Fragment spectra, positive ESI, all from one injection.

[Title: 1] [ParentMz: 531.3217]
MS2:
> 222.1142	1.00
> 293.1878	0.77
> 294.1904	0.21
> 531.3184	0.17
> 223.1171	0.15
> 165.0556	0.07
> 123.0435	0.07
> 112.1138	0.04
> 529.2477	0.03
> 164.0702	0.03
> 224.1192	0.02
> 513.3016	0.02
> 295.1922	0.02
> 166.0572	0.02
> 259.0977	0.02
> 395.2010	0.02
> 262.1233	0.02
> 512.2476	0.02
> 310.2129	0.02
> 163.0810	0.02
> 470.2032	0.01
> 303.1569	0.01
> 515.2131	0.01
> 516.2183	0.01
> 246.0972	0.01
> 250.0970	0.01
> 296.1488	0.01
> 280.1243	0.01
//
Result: Peaks explained: 165.0556 C9H9O3+, 123.0435 C7H7O2+. Likely Kukoamine A, O=C(CCc1ccc(O)c(O)c1)NCCCNCCCCNCCCNC(=O)CCc1ccc(O)c(O)c1 (C28H42N4O6, [M+H]+). Likely class: Phenols. It comes off at 4.1 min.
Possible structures for C28H42N4O6 [M+H]+ (probability): Kukoamine A, O=C(CCc1ccc(O)c(O)c1)NCCCNCCCCNCCCNC(=O)CCc1ccc(O)c(O)c1, p=0.78 | Kukoamine B, NCCCN(CCCCNCCCNC(=O)CCc1ccc(O)c(O)c1)C(=O)CCc1ccc(O)c(O)c1, p=0.14 | none of these, p=0.08

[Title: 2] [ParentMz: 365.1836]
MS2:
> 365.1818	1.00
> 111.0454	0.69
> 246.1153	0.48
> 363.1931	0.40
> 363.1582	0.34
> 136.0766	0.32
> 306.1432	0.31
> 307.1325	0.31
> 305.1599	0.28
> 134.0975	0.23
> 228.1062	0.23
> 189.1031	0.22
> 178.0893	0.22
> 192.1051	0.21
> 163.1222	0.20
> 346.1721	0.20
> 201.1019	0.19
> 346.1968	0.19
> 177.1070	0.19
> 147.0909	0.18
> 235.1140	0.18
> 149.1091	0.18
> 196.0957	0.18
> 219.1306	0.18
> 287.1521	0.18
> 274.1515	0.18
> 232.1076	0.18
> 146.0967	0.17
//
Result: Small ions: 146.0967 C10H12N+, 136.0766 C8H10NO+, 134.0975 C9H12N+. Often a marker: 136.0766 (tyrosine immonium); isomers are possible. No formula scored well. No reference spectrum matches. It comes off at 4.1 min.

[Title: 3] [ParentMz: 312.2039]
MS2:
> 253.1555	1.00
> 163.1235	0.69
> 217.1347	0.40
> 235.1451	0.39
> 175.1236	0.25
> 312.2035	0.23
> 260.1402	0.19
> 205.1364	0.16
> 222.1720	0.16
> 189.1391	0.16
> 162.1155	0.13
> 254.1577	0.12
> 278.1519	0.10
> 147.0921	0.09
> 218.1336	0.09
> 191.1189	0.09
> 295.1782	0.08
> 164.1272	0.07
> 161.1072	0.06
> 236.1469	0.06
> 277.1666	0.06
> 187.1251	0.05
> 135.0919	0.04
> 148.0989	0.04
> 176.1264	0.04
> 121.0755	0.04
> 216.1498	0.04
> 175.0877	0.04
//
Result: Tentative composition C14H26N5O3+. It comes off at 3.9 min.

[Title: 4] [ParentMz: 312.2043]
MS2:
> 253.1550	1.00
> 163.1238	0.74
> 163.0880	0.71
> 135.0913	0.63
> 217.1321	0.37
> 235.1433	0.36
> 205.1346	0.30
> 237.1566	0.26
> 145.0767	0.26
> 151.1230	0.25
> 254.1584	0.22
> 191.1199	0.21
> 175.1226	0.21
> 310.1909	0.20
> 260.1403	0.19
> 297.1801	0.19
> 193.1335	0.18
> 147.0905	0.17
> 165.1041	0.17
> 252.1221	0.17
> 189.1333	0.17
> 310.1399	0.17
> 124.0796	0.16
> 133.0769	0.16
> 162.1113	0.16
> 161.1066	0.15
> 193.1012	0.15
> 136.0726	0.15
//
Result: Tentative composition C14H26N5O3+. This ion alone may not settle the call. It comes off at 3.9 min.

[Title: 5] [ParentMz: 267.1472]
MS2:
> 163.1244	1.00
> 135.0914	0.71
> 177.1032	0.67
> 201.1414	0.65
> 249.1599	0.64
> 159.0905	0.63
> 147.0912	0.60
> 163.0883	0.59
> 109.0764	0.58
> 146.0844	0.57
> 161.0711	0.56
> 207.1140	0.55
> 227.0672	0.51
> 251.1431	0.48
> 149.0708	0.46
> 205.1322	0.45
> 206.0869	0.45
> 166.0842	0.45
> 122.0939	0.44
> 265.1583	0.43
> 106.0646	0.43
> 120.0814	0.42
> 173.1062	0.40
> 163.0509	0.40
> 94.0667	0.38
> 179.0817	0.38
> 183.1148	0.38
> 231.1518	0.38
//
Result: Tentative composition C12H19N4O3+. A better scan would help confirm this. It comes off at 4.0 min.

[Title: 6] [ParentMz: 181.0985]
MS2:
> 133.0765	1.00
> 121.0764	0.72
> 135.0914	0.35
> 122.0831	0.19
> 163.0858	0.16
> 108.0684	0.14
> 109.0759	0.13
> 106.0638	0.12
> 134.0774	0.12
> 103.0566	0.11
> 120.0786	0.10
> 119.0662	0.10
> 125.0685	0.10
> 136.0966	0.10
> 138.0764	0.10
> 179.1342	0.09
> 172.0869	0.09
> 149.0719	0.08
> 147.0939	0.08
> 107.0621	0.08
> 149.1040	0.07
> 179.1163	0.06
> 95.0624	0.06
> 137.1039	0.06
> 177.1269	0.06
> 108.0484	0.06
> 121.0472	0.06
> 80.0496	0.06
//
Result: Mass differences fit C2H4O2 to 121.0764. Tentative composition C9H13N2O2+. It comes off at 4.0 min.

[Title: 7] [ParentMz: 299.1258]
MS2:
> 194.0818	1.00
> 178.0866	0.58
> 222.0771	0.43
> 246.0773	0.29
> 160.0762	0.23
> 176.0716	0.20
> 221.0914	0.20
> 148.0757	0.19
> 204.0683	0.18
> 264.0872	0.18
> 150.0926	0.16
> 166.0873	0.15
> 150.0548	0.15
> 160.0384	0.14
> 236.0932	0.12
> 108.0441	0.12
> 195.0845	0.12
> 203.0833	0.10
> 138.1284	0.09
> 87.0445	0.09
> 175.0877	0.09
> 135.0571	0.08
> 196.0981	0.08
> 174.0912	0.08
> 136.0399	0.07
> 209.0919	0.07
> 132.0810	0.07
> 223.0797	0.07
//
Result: Mass differences fit H2O + NH3 to 264.0872. Main product ions: 194.0818 C10H12NO3+, 178.0866 C10H12NO2+. Tentative composition C13H19N2O6+. It comes off at 4.0 min.

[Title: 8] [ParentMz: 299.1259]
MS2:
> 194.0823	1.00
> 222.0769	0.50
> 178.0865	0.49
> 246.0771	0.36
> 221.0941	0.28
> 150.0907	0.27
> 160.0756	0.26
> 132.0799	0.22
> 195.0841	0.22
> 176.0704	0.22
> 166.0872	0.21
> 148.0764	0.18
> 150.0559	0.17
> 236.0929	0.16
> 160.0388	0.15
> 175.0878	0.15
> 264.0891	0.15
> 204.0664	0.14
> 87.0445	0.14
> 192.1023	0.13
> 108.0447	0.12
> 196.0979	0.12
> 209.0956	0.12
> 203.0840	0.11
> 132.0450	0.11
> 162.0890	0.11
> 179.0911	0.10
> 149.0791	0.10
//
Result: Mass differences fit H2O + NH3 to 264.0891. Tentative composition C13H19N2O6+. It comes off at 3.9 min.

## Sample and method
Species: Solanum tuberosum
Acquired on: maXis Impact
Treatment: Chips
Method: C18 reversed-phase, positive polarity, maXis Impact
Flesh color: Purple
Strain: All Blue
Material: potato tuber
Dataset: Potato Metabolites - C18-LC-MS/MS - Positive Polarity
Tags: Potato metabolites
